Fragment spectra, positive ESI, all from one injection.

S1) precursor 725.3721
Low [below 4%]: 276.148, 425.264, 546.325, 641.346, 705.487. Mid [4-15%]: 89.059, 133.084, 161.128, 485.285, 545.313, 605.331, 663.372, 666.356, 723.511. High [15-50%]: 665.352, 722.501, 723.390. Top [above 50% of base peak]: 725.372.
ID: Ion formula probably C35H58NaO14+. A better scan would help confirm this. Retention time: 6.5 min.

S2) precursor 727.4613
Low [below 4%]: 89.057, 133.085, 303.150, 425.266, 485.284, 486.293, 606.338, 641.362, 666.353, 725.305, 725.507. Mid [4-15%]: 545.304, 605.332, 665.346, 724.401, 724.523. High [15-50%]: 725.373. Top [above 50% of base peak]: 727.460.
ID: Ion formula probably C37H68NaO12+. This ion alone may not settle the call. Retention time: 6.4 min.

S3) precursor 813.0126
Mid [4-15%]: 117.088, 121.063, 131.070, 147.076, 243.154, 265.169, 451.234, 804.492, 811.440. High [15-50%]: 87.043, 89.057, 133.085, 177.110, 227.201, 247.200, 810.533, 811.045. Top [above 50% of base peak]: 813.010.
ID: Small ions: 131.070 C6H11O3+, 87.043 C4H7O2+. No formula scored well. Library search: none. Retention time: 6.3 min.

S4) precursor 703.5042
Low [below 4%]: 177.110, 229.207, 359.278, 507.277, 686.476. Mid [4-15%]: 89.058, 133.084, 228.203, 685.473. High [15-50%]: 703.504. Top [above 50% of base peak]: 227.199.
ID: Ion formula probably C34H72NO13+. The selected precursor is its M+1 isotope peak. Estimated probability 0.64. Retention time: 6.3 min.

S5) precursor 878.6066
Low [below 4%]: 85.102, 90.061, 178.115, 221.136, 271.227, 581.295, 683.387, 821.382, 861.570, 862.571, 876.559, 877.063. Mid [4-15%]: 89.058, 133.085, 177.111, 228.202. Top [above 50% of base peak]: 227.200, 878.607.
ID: Likely CCCCCCCCCCCC(=O)OCCOCCOCCOCCOCCOCCOCCOCCOCCOCCOCCOCCOCCOCCOCCO or a close isomer (C42H84O17, [M+NH4]+). Estimated probability 0.76. Retention time: 6.3 min.
Fragment ions: 133.085 = C6H13O3+; 177.111 = C8H17O4+; 227.200 = C14H27O2+; 878.607 = precursor
Chance of each structure for C42H84O17 [M+NH4]+: CCCCCCCCCCCC(=O)OCCOCCOCCOCCOCCOCCOCCOCCOCCOCCOCCOCCOCCOCCOCCO (76%); something else (24%)

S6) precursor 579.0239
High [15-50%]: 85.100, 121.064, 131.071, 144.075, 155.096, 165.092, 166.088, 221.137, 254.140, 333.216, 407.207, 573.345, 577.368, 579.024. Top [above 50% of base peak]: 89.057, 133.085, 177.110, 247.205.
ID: Small ions: 165.092 C10H13O2+. No formula scored well. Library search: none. Retention time: 6.2 min.

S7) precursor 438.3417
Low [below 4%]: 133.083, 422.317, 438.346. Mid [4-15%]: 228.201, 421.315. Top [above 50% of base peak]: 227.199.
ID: Likely CCCCCCCCCCCC(=O)OCCOCCOCCOCCOCCO or a close isomer (C22H44O7, [M+NH4]+). Estimated probability 0.75. Retention time: 6.4 min.
Fragment ions: 227.199 = C14H27O2+; 421.315 = C22H45O7+; 438.346 = precursor
Chance of each structure for C22H44O7 [M+NH4]+: CCCCCCCCCCCC(=O)OCCOCCOCCOCCOCCO (75%); something else (25%)

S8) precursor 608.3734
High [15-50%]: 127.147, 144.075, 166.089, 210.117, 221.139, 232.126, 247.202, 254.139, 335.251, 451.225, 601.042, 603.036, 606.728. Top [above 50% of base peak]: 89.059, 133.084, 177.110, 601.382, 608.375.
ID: Small ions: 89.059 C4H9O2+. Often a marker: 89.059 (polyethylene glycol unit); isomers are possible. No formula scored well. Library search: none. Retention time: 6.2 min.

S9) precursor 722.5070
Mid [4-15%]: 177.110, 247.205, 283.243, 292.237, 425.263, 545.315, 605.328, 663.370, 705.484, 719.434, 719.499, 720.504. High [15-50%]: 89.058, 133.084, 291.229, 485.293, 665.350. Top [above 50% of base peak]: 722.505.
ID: Ion formula C37H72NO12+; adduct and structure open. A better scan would help confirm this. Retention time: 6.4 min.

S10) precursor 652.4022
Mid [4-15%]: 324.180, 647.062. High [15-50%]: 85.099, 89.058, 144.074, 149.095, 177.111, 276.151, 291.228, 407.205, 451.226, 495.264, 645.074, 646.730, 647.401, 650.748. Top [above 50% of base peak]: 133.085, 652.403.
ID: Ion formula probably C35H58NO10+. The call may need more than this one scan. Retention time: 6.2 min.

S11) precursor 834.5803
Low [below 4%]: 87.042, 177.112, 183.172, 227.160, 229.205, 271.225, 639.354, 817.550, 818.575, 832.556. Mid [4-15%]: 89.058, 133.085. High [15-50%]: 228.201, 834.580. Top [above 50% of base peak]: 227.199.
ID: Likely CCCCCCCCCCCC(=O)OCCOCCOCCOCCOCCOCCOCCOCCOCCOCCOCCOCCOCCOCCO or a close isomer (C40H80O16, [M+NH4]+). Estimated probability 0.76. Retention time: 6.3 min.
Fragment ions: 133.085 = C6H13O3+; 227.199 = C14H27O2+; 834.580 = precursor
Chance of each structure for C40H80O16 [M+NH4]+: CCCCCCCCCCCC(=O)OCCOCCOCCOCCOCCOCCOCCOCCOCCOCCOCCOCCOCCOCCO (76%); something else (24%)

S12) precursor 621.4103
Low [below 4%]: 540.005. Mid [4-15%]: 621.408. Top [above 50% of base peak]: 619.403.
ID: Ion formula probably C30H60NaO11+. The selected precursor is its M+2 isotope peak. Estimated probability 0.57. Retention time: 6.4 min.

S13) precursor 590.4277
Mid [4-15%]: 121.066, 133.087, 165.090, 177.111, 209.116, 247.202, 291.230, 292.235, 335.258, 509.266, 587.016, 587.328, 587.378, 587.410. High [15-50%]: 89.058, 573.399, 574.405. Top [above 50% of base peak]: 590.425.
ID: Tentatively CCCCCCCCCc1ccc(OCCOCCOCCOCCOCCOCCOCCOCCO)cc1 (C31H56O9, [M+NH4]+). A better scan would help confirm this. Estimated probability 0.66. Retention time: 6.5 min.
Fragment ions: 165.090 = C10H13O2+; 209.116 = C12H17O3+; 291.230 = C19H31O2+; 573.399 = C31H57O9+; 590.425 = precursor
Chance of each structure for C31H56O9 [M+NH4]+: CCCCCCCCCc1ccc(OCCOCCOCCOCCOCCOCCOCCOCCO)cc1 (66%); something else (34%)

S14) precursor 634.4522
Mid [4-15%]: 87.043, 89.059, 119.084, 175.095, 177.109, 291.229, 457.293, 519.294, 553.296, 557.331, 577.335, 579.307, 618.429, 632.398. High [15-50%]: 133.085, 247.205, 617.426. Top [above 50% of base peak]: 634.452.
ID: Tentatively Nonoxynol-9, CCCCCCCCCc1ccc(OCCOCCOCCOCCOCCOCCOCCOCCOCCO)cc1 (C33H60O10, [M+NH4]+). Retention time: 6.5 min.

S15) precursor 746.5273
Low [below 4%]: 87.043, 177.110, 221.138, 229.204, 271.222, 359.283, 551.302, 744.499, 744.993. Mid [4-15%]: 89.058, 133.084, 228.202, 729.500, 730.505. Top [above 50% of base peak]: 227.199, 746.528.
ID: Likely CCCCCCCCCCCC(=O)OCCOCCOCCOCCOCCOCCOCCOCCOCCOCCOCCOCCO or a close isomer (C36H72O14, [M+NH4]+). Class: Fatty Acyls. Estimated probability 0.72. Retention time: 6.3 min.
Fragment ions: 227.199 = C14H27O2+; 729.500 = C36H73O14+; 746.528 = precursor
Chance of each structure for C36H72O14 [M+NH4]+: CCCCCCCCCCCC(=O)OCCOCCOCCOCCOCCOCCOCCOCCOCCOCCOCCOCCO (72%); something else (28%)

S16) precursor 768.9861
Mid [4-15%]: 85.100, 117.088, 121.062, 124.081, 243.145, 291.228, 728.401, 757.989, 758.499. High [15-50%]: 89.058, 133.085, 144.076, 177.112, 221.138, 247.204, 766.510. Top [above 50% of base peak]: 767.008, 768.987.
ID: Small ions: 144.076 C5H10N3O2+, 85.100 C6H13+. No formula scored well. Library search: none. Retention time: 6.3 min.

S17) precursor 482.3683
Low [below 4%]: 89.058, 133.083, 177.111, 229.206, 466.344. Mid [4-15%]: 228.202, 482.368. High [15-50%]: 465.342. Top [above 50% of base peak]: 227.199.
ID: Likely CCCCCCCCCCCC(=O)OCCOCCOCCOCCOCCOCCO or a close isomer (C24H48O8, [M+NH4]+). Estimated probability 0.77. Retention time: 6.4 min.
Fragment ions: 227.199 = C14H27O2+; 465.342 = C24H49O8+; 482.368 = precursor
Chance of each structure for C24H48O8 [M+NH4]+: CCCCCCCCCCCC(=O)OCCOCCOCCOCCOCCOCCO (77%); something else (23%)

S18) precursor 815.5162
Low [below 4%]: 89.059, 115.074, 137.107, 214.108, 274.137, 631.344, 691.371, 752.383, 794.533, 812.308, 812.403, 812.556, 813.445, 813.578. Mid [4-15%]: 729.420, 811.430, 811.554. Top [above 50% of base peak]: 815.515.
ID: Ion formula probably C41H76NaO14+. This ion alone may not settle the call. Retention time: 6.4 min.

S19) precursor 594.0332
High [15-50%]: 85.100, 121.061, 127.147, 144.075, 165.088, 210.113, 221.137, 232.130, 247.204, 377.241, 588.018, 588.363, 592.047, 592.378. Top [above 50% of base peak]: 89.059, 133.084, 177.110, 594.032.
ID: Small ions: 89.059 C4H9O2+, 85.100 C6H13+. Often a marker: 89.059 (polyethylene glycol unit); isomers are possible. No formula scored well. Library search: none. Retention time: 6.2 min.

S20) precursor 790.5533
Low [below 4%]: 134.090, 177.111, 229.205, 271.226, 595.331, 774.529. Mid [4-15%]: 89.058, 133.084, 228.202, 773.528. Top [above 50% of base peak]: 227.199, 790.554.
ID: Likely CCCCCCCCCCCC(=O)OCCOCCOCCOCCOCCOCCOCCOCCOCCOCCOCCOCCOCCO or a close isomer (C38H76O15, [M+NH4]+). Estimated probability 0.74. Retention time: 6.3 min.
Fragment ions: 227.199 = C14H27O2+; 773.528 = C38H77O15+; 790.554 = precursor
Chance of each structure for C38H76O15 [M+NH4]+: CCCCCCCCCCCC(=O)OCCOCCOCCOCCOCCOCCOCCOCCOCCOCCOCCOCCOCCO (74%); something else (26%)

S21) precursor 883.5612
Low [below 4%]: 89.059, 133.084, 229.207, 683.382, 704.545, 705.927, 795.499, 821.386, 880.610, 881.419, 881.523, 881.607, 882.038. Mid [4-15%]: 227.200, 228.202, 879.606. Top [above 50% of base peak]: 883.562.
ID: [M+Na]+ of C42H84O17; a weak lead is CCCCCCCCCCCC(=O)OCCOCCOCCOCCOCCOCCOCCOCCOCCOCCOCCOCCOCCOCCOCCO or something close to it. Retention time: 6.3 min.

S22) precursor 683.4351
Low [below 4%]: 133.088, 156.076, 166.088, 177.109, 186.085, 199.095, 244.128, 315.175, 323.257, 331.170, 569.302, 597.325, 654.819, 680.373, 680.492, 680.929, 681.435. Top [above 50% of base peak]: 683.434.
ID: Ion formula probably C35H64NaO11+. This ion alone may not settle the call. Retention time: 6.4 min.

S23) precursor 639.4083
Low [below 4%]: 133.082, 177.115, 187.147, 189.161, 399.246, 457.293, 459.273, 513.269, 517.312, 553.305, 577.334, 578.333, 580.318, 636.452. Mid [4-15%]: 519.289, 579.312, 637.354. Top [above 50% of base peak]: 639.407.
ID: Ion formula probably C35H59O10+. A better scan would help confirm this. Retention time: 6.5 min.

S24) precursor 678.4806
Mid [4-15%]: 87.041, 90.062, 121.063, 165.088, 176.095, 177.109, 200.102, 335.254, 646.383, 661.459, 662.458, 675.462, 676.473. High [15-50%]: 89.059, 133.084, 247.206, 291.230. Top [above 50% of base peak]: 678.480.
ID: Ion formula C35H68NO11+; adduct and structure open. A better scan would help confirm this. Retention time: 6.5 min.

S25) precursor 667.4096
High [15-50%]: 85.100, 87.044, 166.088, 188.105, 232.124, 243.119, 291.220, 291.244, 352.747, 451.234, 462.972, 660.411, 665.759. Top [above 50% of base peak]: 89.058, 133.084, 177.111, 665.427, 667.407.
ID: Small ions: 87.044 C4H7O2+. No formula scored well. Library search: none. Retention time: 6.2 min.

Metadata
Organism: Homo sapiens
Mass spectrometer: maXis impact HD
Study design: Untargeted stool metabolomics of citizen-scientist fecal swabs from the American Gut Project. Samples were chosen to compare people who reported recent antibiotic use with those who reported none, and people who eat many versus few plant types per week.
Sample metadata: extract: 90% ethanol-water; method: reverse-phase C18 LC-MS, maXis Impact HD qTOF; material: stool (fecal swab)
Data set: American Gut Phase 1 - Metabolomics
Repository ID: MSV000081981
